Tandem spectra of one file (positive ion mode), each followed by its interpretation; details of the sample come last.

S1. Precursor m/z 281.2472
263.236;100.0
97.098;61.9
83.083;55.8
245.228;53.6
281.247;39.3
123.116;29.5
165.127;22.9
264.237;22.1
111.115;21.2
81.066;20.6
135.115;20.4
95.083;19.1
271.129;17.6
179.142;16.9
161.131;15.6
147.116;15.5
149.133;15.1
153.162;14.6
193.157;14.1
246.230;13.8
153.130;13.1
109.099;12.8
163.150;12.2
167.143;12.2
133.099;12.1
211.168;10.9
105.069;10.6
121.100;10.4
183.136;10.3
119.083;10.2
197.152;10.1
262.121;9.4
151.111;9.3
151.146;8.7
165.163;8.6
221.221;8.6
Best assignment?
Composition C18H33O2+; not identified further. A better scan would help confirm this. Retention time: 475 s.

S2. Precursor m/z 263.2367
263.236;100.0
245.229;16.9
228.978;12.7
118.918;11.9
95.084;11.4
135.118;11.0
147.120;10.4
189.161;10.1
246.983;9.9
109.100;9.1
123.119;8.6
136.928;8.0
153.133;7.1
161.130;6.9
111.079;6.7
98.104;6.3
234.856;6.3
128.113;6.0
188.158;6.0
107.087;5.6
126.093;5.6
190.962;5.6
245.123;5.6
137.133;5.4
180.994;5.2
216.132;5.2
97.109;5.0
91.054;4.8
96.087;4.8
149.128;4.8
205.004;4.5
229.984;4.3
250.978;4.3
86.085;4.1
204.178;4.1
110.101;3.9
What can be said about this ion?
Composition C18H31O+; not identified further. Possibly formed in the source. Retention time: 476 s.

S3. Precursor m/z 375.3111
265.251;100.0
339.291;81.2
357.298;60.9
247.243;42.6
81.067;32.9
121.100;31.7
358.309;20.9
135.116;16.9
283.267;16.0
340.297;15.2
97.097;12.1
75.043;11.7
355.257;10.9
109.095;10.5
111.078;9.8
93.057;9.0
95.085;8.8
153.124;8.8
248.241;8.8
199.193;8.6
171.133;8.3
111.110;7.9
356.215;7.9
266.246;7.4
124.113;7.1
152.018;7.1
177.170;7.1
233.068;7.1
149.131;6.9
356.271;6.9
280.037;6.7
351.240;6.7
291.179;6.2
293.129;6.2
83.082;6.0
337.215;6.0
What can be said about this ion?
Ion formula probably C21H43O5+. A better scan would help confirm this. Retention time: 476 s.

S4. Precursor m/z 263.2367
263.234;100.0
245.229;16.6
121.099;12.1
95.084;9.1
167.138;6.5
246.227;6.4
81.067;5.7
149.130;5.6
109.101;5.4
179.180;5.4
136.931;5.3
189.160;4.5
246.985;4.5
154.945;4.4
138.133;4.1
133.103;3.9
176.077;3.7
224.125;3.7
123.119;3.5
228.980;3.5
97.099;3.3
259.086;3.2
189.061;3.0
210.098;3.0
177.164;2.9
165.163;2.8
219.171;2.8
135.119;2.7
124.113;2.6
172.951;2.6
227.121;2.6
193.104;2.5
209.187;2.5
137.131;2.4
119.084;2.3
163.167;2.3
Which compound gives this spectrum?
Composition C18H31O+; not identified further. Possibly formed in the source. Retention time: 476 s.

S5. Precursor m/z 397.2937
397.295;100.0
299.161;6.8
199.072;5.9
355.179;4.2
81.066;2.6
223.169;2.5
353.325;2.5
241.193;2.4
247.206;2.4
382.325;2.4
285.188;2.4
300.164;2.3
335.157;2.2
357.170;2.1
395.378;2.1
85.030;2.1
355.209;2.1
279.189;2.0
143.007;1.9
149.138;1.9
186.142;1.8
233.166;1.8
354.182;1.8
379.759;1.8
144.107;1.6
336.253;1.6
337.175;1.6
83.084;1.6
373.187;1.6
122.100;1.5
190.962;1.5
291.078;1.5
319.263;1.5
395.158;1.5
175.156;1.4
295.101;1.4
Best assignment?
Small ions: 149.138 C5H17N4O+, 83.084 C6H11+. Retention time: 477 s.

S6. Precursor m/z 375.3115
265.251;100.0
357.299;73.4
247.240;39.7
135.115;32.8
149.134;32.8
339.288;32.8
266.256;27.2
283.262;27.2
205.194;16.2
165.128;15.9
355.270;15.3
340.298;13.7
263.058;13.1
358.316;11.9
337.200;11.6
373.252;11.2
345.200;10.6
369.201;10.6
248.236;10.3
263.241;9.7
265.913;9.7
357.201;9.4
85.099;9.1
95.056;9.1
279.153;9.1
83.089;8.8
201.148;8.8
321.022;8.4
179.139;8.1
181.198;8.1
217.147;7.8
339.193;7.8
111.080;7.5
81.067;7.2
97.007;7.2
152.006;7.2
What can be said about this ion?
Likely the lipid MG 18:0;O (C21H42O5, [M+H]+). Estimated probability 0.72. Retention time: 477 s.
Peak assignments: 357.299 = C21H41O4+; 339.288 = C21H39O3+; 283.262 = C18H35O2+; 265.251 = C18H33O+; 247.240 = C18H31+; 205.194 = C15H25+; 201.148 = C11H21O3+; 165.128 = C11H17O+; 135.115 = C10H15+; 111.080 = C7H11O+

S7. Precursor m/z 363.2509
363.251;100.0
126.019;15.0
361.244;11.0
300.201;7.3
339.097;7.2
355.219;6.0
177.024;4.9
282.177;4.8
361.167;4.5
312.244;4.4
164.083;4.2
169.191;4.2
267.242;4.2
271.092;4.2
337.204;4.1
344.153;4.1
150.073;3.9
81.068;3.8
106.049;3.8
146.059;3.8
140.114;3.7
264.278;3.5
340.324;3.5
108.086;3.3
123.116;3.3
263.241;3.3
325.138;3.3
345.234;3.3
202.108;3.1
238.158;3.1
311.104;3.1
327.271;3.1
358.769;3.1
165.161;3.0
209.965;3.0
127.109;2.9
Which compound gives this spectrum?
Ion formula probably C22H35O4+. A better scan would help confirm this. Retention time: 477 s.

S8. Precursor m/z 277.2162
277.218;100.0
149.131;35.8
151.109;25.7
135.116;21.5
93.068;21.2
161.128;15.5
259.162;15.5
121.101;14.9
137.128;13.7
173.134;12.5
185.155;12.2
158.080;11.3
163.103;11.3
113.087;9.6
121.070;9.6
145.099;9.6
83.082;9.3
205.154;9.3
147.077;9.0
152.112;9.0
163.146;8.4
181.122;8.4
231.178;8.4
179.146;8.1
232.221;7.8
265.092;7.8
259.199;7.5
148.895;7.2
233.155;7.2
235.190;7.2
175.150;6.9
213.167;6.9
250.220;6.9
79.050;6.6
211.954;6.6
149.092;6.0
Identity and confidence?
Small ions: 135.116 C10H15+, 121.101 C9H13+. Retention time: 477 s.

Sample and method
Organism or sample type: Mus musculus
Mass spectrometer: maXis
Treatment: high-fat diet
Material: feces
Strain: C57Bl/6
Time: 11 months
Method: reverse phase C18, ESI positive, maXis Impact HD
Genotype: Iga knockout
Extract: ethanol-water (9:1)
Health: NASH, HCC, no IgA
Antibiotics: none
Project: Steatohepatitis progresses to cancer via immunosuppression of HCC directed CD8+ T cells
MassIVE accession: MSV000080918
